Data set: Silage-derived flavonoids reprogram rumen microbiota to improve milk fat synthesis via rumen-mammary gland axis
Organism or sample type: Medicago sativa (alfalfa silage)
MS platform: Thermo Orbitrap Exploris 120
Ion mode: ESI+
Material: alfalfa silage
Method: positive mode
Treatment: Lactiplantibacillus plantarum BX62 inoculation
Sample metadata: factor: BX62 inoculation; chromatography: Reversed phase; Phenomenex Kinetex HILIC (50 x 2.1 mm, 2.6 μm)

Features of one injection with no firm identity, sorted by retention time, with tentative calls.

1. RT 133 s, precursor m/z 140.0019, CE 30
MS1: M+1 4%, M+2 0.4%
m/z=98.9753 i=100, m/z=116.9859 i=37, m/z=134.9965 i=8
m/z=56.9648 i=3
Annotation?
Likely inorganic or metal-containing ion. (p = 0.80)

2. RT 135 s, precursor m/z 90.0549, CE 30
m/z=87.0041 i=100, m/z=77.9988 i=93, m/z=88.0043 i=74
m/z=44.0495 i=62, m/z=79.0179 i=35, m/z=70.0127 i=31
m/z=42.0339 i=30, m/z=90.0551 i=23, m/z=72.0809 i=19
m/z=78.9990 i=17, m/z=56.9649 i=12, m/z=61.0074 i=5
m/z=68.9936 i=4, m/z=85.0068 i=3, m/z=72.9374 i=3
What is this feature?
Composition C3H8NO2+; not identified further. Much of the strong signal is not assigned to this ion. The spectrum may be mixed.

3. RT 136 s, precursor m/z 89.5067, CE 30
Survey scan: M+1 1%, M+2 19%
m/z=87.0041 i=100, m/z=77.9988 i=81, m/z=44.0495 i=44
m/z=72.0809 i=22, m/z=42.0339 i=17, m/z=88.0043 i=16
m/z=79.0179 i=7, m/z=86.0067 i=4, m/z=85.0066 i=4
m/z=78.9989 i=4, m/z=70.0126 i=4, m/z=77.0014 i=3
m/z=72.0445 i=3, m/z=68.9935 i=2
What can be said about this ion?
No confident match or formula.

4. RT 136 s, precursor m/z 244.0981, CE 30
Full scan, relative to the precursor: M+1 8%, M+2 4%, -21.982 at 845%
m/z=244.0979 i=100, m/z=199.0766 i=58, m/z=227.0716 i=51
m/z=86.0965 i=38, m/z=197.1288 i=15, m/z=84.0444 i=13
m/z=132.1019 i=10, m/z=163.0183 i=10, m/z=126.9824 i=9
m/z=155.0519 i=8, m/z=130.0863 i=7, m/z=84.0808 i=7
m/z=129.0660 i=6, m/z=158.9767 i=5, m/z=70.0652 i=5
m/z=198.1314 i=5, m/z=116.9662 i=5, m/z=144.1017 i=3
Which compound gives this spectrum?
C9H19NNaO3S+; most likely C9H19NO3S as [M+Na]+. No structure assigned. (p = 0.75).
Assigned peaks: 244.0979 C9H19NNaO3S+ (precursor); 227.0716 C9H16NaO3S+ (loss of NH3); 199.0766 C8H16NaO2S+ (loss of CH3NO); 155.0519 C8H11OS+ (loss of CH8NNaO2); 144.1017 C7H14NO2+ (loss of C2H5NaOS); 132.1019 C6H14NO2+; 130.0863 C6H12NO2+; 126.9824 C3H4NaO2S+; 86.0965 C5H12N+; 84.0808 C5H10N+; 84.0444 C4H6NO+; 70.0652 C4H8N+
Ranked candidates for C9H19NO3S [M+Na]+: 14% 3-sulfanylhexan-1-ol-cysteine, CCCC(CCO)SCC(N)C(=O)O; 86% something else

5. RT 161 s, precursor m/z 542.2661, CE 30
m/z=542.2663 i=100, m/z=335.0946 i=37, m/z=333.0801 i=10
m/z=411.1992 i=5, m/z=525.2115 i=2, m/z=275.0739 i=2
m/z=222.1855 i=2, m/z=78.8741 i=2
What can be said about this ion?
Tentative formulas, best first: C27H41N3NaO5S+ 0.24.

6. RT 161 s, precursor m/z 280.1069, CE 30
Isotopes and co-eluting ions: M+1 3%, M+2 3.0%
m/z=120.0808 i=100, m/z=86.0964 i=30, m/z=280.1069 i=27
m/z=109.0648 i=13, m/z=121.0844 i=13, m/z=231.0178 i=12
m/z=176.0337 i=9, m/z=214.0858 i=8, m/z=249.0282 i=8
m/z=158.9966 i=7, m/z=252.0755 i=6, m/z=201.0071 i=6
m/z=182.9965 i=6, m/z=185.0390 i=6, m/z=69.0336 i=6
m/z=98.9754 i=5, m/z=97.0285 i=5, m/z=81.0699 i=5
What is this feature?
Low-mass fragments fit 120.0808 C8H10N+, 109.0648 C7H9O+, 86.0964 C5H12N+, 69.0336 C4H5O+. Commonly read as 120.0808 (phenylalanine immonium), 86.0964 (leucine or isoleucine immonium), though other structures fit.

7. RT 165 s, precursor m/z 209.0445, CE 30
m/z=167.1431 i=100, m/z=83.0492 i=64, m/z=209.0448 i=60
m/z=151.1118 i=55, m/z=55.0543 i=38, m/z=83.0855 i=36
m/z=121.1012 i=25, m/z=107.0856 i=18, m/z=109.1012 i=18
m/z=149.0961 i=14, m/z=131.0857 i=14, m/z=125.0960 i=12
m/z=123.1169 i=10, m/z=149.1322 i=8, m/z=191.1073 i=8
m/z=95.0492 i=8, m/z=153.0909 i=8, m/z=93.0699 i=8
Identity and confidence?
Ion formula probably C10H9O5+. This spectrum alone may not be enough to confirm it. Much of the strong signal is not assigned to this ion. The spectrum may be mixed.

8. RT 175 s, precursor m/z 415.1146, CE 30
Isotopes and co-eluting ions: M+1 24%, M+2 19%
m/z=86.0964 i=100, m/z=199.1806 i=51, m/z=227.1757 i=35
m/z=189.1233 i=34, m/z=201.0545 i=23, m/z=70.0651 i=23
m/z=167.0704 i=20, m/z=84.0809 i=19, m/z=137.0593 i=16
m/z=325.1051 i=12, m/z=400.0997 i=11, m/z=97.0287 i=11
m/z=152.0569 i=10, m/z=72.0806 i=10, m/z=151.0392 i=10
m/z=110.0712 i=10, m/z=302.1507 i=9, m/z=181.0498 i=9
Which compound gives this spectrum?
Low-mass fragments fit 110.0712 C5H8N3+, 97.0287 C5H5O2+, 86.0964 C5H12N+, 84.0809 C5H10N+, 72.0806 C4H10N+, 70.0651 C4H8N+. Commonly read as 86.0964 (leucine or isoleucine immonium), 84.0809 (lysine or pipecolate immonium), 70.0651 (proline immonium), though other structures fit.

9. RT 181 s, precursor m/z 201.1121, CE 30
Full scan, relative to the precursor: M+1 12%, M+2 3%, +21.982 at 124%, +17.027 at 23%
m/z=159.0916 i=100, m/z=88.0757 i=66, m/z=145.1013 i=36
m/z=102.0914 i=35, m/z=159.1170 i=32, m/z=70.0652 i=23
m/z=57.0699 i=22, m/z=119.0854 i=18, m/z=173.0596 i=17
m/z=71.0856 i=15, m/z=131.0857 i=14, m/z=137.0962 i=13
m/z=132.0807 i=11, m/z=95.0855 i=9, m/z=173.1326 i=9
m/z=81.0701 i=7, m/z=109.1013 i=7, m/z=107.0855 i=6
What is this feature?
Mass differences fit CH2O2 + H2O to 137.0962. Low-mass fragments fit 159.0916 C10H11N2+, 137.0962 C9H13O+, 132.0807 C9H10N+, 109.1013 C8H13+, 107.0855 C8H11+, 95.0855 C7H11+, 81.0701 C6H9+, 71.0856 C5H11+, 70.0652 C4H8N+, 57.0699 C4H9+. Commonly read as 159.0916 (tryptophan immonium), 70.0652 (proline immonium), though other structures fit.

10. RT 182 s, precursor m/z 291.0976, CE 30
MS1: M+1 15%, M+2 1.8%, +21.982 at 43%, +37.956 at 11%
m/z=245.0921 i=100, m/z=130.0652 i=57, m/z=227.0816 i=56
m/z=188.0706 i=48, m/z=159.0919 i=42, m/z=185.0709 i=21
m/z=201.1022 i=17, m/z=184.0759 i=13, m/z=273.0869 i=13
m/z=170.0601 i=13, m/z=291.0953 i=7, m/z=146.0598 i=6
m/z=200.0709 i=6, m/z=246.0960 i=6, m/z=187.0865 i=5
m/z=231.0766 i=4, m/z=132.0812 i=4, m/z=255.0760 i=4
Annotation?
Tentatively Malonyltryptophan, O=C(O)CC(=O)NC(Cc1c[nH]c2ccccc12)C(=O)O (C14H14N2O5, [M+H]+). Class: Carboxylic acids and derivatives. (p = 0.68).
Assigned peaks: 291.0953 C14H15N2O5+ (precursor); 273.0869 C14H13N2O4+ (loss of H2O); 255.0760 C14H11N2O3+ (loss of 2 H2O); 245.0921 C13H13N2O3+ (loss of CH2O2); 231.0766 C12H11N2O3+ (loss of C2H4O2); 227.0816 C13H11N2O2+ (loss of CH2O2 + H2O); 201.1022 C12H13N2O+ (loss of C2H2O4); 200.0709 C12H10NO2+ (loss of C2H5NO3); 188.0706 C11H10NO2+; 187.0865 C11H11N2O+; 185.0709 C11H9N2O+; 184.0759 C12H10NO+; 170.0601 C11H8NO+; 159.0919 C10H11N2+; 146.0598 C9H8NO+; 132.0812 C9H10N+; 130.0652 C9H8N+
Ranked candidates for C14H14N2O5 [M+H]+: 68% Malonyltryptophan, O=C(O)CC(=O)NC(Cc1c[nH]c2ccccc12)C(=O)O; 32% something else

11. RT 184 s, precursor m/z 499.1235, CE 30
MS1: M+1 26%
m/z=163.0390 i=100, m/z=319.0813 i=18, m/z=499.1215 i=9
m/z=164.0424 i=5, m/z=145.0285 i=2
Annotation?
Tentatively Isochlorogenic acid A, O=C(C=Cc1ccc(O)c(O)c1)OC1CC(O)(C(=O)O)CC(OC(=O)C=Cc2ccc(O)c(O)c2)C1O (C25H24O12, [M+H-H2O]+). (p = 0.64).
Assigned peaks: 499.1215 C25H23O11+ (precursor); 319.0813 C16H15O7+; 163.0390 C9H7O3+
Ranked candidates: 64% Isochlorogenic acid A, O=C(C=Cc1ccc(O)c(O)c1)OC1CC(O)(C(=O)O)CC(OC(=O)C=Cc2ccc(O)c(O)c2)C1O as [M+H-H2O]+; 6% 3,4-di-O-caffeoylquinic acid, O=C(C=Cc1ccc(O)c(O)c1)OC1CC(O)(C(=O)O)CC(O)C1OC(=O)C=Cc1ccc(O)c(O)c1 as [M+H-H2O]+; 6% Cynarin, O=C(C=Cc1ccc(O)c(O)c1)OC1CC(OC(=O)C=Cc2ccc(O)c(O)c2)(C(=O)O)CC(O)C1O as [M+H-H2O]+; 5% 3,4-Dicaffeoyl-1,5-quinolactone, O=C(C=Cc1ccc(O)c(O)c1)OC1CC2(O)CC(OC2=O)C1OC(=O)C=Cc1ccc(O)c(O)c1 as [M+H]+; 19% something else

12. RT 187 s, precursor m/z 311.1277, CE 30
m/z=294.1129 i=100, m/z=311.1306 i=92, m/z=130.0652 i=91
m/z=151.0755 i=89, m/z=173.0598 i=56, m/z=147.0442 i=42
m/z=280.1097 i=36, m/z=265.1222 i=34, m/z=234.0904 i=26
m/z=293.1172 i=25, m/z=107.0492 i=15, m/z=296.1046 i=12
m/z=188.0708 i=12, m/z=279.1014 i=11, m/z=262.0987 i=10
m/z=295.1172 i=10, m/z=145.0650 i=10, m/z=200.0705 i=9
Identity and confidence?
Mass differences fit CH2O2 to 265.1222. Low-mass fragments fit 151.0755 C9H11O2+, 130.0652 C9H8N+, 107.0492 C7H7O+. Commonly read as 130.0652 (indole methylene), though other structures fit. The spectrum may be mixed.

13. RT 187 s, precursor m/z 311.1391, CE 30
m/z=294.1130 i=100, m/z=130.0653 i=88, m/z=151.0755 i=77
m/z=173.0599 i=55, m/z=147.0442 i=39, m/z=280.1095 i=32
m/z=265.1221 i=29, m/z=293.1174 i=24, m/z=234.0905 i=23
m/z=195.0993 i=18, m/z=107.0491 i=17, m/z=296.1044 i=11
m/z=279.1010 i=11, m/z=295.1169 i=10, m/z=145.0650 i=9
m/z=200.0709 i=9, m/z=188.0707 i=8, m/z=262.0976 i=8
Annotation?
Mass differences fit NH3 to 294.1130. Low-mass fragments fit 151.0755 C9H11O2+, 130.0653 C9H8N+, 107.0491 C7H7O+. Commonly read as 130.0653 (indole methylene), though other structures fit. The spectrum may be mixed.

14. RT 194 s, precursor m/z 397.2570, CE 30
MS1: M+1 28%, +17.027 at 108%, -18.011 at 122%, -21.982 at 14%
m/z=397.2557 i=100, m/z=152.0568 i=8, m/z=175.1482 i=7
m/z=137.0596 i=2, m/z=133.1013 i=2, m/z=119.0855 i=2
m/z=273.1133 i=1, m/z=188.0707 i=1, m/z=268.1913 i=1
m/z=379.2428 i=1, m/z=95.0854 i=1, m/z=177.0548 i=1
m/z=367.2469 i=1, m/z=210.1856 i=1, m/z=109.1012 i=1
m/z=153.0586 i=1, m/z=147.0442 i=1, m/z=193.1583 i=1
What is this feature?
Mass differences fit CH2O to 367.2469. Low-mass fragments fit 133.1013 C10H13+, 119.0855 C9H11+, 109.1012 C8H13+, 95.0854 C7H11+.

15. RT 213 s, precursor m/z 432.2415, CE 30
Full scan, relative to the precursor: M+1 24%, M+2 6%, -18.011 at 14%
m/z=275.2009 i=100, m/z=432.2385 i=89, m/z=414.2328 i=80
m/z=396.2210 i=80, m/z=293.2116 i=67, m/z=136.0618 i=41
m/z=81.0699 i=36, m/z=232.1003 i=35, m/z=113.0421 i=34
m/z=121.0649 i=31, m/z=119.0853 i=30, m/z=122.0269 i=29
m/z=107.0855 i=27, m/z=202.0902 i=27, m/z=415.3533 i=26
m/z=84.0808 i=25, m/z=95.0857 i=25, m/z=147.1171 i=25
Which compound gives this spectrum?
Mass differences fit 2 H2O to 396.2210. Low-mass fragments fit 147.1171 C11H15+, 136.0618 C5H6N5+, 121.0649 C8H9O+, 119.0853 C9H11+, 107.0855 C8H11+, 95.0857 C7H11+, 84.0808 C5H10N+, 81.0699 C6H9+. Commonly read as 136.0618 (protonated adenine), 84.0808 (lysine or pipecolate immonium), though other structures fit.

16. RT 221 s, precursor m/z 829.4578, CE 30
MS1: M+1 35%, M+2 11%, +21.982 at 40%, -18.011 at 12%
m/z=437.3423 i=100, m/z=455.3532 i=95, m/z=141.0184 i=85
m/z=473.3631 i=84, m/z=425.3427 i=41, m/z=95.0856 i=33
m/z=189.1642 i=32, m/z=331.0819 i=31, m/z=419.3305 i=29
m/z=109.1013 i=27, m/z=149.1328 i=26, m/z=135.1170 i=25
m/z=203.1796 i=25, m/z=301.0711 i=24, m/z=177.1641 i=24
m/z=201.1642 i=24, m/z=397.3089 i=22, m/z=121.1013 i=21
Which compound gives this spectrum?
[M+H]+ of C42H68O16; a weak lead is CC1(CO)CC2C3=CCC4C5(C)CCC(OC6OC(C(=O)O)C(O)C(O)C6OC6OC(CO)C(O)C(O)C6O)C(C)(CO)C5CCC4(C)C3(C)CCC2(C)C(O)C1O or something close to it. (p = 0.50).
Assigned peaks: 473.3631 C30H49O4+; 455.3532 C30H47O3+; 437.3423 C30H45O2+; 425.3427 C29H45O2+; 419.3305 C30H43O+; 397.3089 C27H41O2+; 331.0819 C17H15O7+; 301.0711 C16H13O6+; 203.1796 C15H23+; 201.1642 C15H21+; 189.1642 C14H21+; 177.1641 C13H21+; 149.1328 C11H17+; 141.0184 C6H5O4+; 135.1170 C10H15+; 121.1013 C9H13+; 109.1013 C8H13+; 95.0856 C7H11+

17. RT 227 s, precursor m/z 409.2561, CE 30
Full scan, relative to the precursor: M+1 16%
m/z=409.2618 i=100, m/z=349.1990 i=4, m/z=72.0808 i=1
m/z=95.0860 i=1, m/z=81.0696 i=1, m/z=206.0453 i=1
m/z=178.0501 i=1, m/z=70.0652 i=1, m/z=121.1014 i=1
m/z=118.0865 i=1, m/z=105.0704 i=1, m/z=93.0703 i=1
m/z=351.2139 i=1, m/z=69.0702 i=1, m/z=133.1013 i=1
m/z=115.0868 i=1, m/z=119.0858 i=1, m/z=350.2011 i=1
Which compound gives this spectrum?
Tentative formulas, best first: C19H33N6O4+ 0.26. Low-mass fragments fit 133.1013 C10H13+, 121.1014 C9H13+, 119.0858 C9H11+, 118.0865 C5H12NO2+, 115.0868 C5H11N2O+, 105.0704 C8H9+, 95.0860 C7H11+, 93.0703 C7H9+, 81.0696 C6H9+, 72.0808 C4H10N+, 70.0652 C4H8N+, 69.0702 C5H9+. Commonly read as 70.0652 (proline immonium), though other structures fit.

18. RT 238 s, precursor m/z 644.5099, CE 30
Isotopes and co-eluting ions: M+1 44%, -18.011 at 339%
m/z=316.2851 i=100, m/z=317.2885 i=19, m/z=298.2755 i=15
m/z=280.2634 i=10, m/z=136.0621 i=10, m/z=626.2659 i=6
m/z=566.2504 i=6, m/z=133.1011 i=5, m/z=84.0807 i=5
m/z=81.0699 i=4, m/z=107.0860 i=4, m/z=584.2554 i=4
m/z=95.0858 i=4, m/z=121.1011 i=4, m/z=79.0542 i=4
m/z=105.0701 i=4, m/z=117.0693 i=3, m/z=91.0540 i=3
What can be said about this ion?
Ion formula probably C36H70NO8+. (p = 0.52).
Assigned peaks: 316.2851 C18H38NO3+; 280.2634 C18H34NO+; 133.1011 C10H13+; 107.0860 C8H11+; 84.0807 C5H10N+; 81.0699 C6H9+

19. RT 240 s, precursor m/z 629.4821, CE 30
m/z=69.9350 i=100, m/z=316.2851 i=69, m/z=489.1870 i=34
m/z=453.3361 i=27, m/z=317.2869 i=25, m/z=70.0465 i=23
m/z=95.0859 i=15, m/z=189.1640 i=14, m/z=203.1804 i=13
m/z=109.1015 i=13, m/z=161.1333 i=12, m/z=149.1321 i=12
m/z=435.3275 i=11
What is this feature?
Low-mass fragments fit 149.1321 C11H17+, 109.1015 C8H13+, 95.0859 C7H11+. The spectrum may be mixed.

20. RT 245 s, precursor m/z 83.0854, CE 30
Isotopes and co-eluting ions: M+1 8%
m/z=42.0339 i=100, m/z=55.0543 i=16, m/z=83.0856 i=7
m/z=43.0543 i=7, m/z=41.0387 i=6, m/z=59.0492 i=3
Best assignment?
Composition C6H11+; not identified further. Much of the strong signal is not assigned to this ion.

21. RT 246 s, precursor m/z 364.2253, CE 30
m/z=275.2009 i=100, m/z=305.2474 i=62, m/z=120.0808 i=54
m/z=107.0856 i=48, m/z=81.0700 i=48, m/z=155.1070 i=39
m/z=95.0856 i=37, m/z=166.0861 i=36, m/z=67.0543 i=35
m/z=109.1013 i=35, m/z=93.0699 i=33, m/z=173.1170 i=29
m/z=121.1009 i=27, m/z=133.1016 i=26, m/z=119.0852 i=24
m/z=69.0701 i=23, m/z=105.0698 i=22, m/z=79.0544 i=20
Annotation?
Low-mass fragments fit 173.1170 C9H17O3+, 155.1070 C9H15O2+, 133.1016 C10H13+, 121.1009 C9H13+, 120.0808 C8H10N+, 119.0852 C9H11+, 109.1013 C8H13+, 107.0856 C8H11+, 105.0698 C8H9+, 95.0856 C7H11+, 93.0699 C7H9+, 81.0700 C6H9+, 79.0544 C6H7+, 69.0701 C5H9+, 67.0543 C5H7+. Commonly read as 120.0808 (phenylalanine immonium), though other structures fit.

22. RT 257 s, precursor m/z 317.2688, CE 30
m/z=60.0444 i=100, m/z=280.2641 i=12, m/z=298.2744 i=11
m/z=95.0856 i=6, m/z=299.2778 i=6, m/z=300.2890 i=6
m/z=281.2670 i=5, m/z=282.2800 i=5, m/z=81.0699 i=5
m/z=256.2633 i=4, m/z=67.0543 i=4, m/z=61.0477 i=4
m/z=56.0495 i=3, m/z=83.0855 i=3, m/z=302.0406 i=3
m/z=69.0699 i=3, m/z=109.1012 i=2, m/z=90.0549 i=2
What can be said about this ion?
Composition C18H37O4+; not identified further. Another ion of the same compound would help confirm this. Much of the strong signal is not assigned to this ion. The spectrum may be mixed.

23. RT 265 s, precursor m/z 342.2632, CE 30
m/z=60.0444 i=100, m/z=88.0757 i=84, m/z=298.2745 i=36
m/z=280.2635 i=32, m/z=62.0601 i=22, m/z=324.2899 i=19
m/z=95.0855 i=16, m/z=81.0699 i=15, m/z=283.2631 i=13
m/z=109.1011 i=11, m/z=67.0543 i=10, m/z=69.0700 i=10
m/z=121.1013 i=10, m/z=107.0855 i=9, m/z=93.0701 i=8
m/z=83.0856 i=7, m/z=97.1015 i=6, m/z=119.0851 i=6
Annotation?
Ion formula probably C19H36NO4+. (p = 0.68) The spectrum may be mixed.
Assigned peaks: 298.2745 C18H36NO2+ (loss of CO2); 283.2631 C18H35O2+ (loss of CHNO2); 280.2635 C18H34NO+ (loss of CH2O3); 121.1013 C9H13+; 119.0851 C9H11+; 109.1011 C8H13+; 107.0855 C8H11+; 97.1015 C7H13+; 95.0855 C7H11+; 93.0701 C7H9+; 83.0856 C6H11+; 81.0699 C6H9+; 69.0700 C5H9+; 67.0543 C5H7+

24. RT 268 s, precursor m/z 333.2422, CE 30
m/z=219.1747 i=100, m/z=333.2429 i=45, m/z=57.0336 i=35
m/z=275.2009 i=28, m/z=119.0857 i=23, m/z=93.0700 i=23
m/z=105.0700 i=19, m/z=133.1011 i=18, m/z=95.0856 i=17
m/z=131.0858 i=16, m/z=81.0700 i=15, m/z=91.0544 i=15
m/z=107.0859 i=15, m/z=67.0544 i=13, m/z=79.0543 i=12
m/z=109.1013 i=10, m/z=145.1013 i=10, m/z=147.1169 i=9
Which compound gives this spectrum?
C21H33O3+; most likely C21H32O3 as [M+H]+. No structure assigned. (p = 0.76) The spectrum may be mixed.
Assigned peaks: 333.2429 C21H33O3+ (precursor); 275.2009 C18H27O2+ (loss of C3H6O); 219.1747 C15H23O+; 147.1169 C11H15+; 145.1013 C11H13+; 133.1011 C10H13+; 131.0858 C10H11+; 119.0857 C9H11+; 109.1013 C8H13+; 107.0859 C8H11+; 105.0700 C8H9+; 95.0856 C7H11+; 93.0700 C7H9+; 91.0544 C7H7+; 81.0700 C6H9+; 79.0543 C6H7+; 67.0544 C5H7+; 57.0336 C3H5O+

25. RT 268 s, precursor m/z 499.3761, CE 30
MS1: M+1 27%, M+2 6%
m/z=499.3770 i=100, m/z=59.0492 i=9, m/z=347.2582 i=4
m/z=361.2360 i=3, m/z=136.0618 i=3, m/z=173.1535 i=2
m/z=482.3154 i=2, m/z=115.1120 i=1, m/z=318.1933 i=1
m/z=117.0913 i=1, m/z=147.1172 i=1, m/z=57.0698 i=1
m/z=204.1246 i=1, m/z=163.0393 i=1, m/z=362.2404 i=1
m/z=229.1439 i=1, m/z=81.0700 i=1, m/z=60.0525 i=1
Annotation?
Tentative formulas, best first: C30H52NaO4+ 0.14. Low-mass fragments fit 173.1535 C10H21O2+, 147.1172 C11H15+, 136.0618 C5H6N5+, 117.0913 C6H13O2+, 115.1120 C7H15O+, 81.0700 C6H9+, 59.0492 C3H7O+, 57.0698 C4H9+. Commonly read as 136.0618 (protonated adenine), though other structures fit.
